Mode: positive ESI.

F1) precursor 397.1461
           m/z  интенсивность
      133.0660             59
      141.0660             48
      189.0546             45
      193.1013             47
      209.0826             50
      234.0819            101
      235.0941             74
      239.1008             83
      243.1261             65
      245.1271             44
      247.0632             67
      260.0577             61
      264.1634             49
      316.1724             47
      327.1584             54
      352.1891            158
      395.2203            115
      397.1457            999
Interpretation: Neutral losses: C6H10O5 to 235.0941. Formula: undetermined. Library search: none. tR 135 s.

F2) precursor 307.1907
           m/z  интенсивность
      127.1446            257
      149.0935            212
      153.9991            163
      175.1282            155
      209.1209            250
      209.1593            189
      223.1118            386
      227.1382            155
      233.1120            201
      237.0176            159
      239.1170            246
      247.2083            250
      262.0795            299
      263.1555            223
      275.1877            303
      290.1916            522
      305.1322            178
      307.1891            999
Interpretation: Best ion formula, uncertain: C18H27O4+. This scan alone may not settle the call. Much of the strong signal is not assigned to this ion. tR 212 s.

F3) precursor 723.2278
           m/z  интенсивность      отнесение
      143.1098            150
      167.1146            166
      181.0462            166   C7H10NaO4+
      191.0680            230   C9H12NaO3+
      206.1052            148
      222.1429            201
      227.1397            157   C14H20NaO+
      295.1112            164
      307.1483            224      C24H19+
      337.1151            233   C13H21O10+
      352.2298            153
      379.2129            244    C21H31O6+
      391.2089            228
      399.2426            249
      428.1002            150
      655.1951            162 C31H36NaO14+
      702.4255            166
      723.2297            999    precursor
Interpretation: Likely formula C35H40O15 ([M+Na]+, ion C35H40NaO15+). This ion alone may not settle the call. (p = 0.70). tR 225 s.

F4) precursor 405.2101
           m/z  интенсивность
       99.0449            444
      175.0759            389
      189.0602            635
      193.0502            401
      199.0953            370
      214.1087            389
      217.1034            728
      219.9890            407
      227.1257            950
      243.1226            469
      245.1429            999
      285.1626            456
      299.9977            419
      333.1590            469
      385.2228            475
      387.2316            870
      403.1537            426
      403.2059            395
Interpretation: Low-mass fragments fit 99.0449 C5H7O2+. Formula: undetermined. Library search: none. tR 232 s.

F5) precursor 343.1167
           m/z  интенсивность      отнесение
      193.1573             12
      208.1316             11
      257.0841             12
      279.2035             13
      285.0800             35
      299.0948             13
      307.1891             14
      313.0682            361    C17H13O6+
      314.0697             52
      315.0815             16
      324.2118             16
      327.2102             13
      328.0941             70
      329.1033             15    C18H17O6+
      343.1169            999    precursor
Interpretation: Likely formula C19H18O6 ([M+H]+, ion C19H19O6+). This scan alone may not settle the call. (p = 0.77). tR 269 s.

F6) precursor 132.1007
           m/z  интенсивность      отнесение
       86.0963            999      C5H12N+
      110.0498             55
      132.1020            417    precursor
Interpretation: Best ion formula, uncertain: C6H14NO2+. This scan alone may not settle the call. (p = 0.62). tR 290 s.
Ranked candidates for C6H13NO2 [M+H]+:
  Leucine, CC(C)CC(N)C(=O)O 33%
  Isoleucine, CCC(C)C(N)C(=O)O 4%
  something else 63%

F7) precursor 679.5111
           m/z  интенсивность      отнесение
      351.2489            999  C19H36NaO4+
      352.2542            183
      353.2558             36
      557.4036             54
      677.3526            319
      677.4807             77
Interpretation: Likely formula C19H36O4 ([2M+Na]+, ion C38H72NaO8+). This ion alone may not settle the call. (p = 0.71). tR 405 s.

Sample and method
Species: Homo sapiens
Instrument: maXis
Study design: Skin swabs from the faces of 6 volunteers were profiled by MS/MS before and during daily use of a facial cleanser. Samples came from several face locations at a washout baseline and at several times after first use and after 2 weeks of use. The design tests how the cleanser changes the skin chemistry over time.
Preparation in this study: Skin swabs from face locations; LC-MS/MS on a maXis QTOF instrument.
Sample: treatment: no cleanser (washout, water only); material: facial skin swab; time: end of washout, week 4
Study: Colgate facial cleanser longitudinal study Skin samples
